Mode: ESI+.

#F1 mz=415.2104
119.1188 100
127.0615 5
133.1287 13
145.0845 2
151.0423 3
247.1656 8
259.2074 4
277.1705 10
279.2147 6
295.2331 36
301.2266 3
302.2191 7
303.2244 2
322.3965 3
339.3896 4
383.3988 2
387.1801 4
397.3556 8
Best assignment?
Best ion formula, uncertain: C24H31O6+. This scan alone may not settle the call. Much of the strong signal is not assigned to this ion. Eluted at 11.4 min.

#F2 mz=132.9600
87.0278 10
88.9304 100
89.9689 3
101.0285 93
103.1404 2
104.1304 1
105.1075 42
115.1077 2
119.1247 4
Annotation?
Reads as inorganic or metal-containing ion. This scan alone may not settle the call. Eluted at 11.4 min.

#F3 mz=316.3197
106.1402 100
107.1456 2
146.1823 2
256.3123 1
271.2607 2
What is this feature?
Best ion formula, uncertain: C19H42NO2+. This scan alone may not settle the call. Much of the strong signal is not assigned to this ion. Eluted at 11.4 min.

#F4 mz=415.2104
119.1068 100 C6H15O2+
127.0063 5
133.0535 12
151.0751 3
247.1309 7
259.1252 4
277.1208 10 C19H17O2+
279.1774 5 C13H27O6+
295.1552 34 C16H23O5+
301.2253 3
302.2357 7
303.1905 2
322.3862 3
339.3456 4
340.3640 8
387.1414 3
396.4164 3
397.3253 7
What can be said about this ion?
Best ion formula, uncertain: C22H32NaO6+. This scan alone may not settle the call. Eluted at 11.4 min.

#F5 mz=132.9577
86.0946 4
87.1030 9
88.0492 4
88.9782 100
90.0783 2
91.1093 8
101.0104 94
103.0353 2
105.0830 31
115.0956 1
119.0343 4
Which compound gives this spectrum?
Reads as inorganic or metal-containing ion. This scan alone may not settle the call. Eluted at 11.4 min.

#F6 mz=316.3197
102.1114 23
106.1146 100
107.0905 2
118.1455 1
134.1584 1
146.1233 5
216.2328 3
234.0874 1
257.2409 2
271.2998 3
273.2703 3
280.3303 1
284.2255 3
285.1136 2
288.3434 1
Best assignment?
Best ion formula, uncertain: C19H42NO2+. This scan alone may not settle the call. Much of the strong signal is not assigned to this ion. Eluted at 11.4 min.

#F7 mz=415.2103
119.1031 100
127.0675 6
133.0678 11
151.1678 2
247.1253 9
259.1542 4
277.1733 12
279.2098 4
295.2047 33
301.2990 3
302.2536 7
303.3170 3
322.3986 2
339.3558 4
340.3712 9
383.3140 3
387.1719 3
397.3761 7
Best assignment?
Best ion formula, uncertain: C24H31O6+. This scan alone may not settle the call. Much of the strong signal is not assigned to this ion. Eluted at 11.5 min.

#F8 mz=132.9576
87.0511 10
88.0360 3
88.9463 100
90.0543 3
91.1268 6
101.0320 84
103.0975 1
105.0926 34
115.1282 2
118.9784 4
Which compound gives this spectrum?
Reads as inorganic or metal-containing ion. This scan alone may not settle the call. Eluted at 11.5 min.

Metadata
Organism or sample type: Homo sapiens
Acquired on: LTQ Orbitrap Velos (Thermo Scientific)
Study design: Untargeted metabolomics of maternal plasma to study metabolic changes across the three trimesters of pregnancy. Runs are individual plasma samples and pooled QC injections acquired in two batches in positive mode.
Material: maternal plasma
Dataset: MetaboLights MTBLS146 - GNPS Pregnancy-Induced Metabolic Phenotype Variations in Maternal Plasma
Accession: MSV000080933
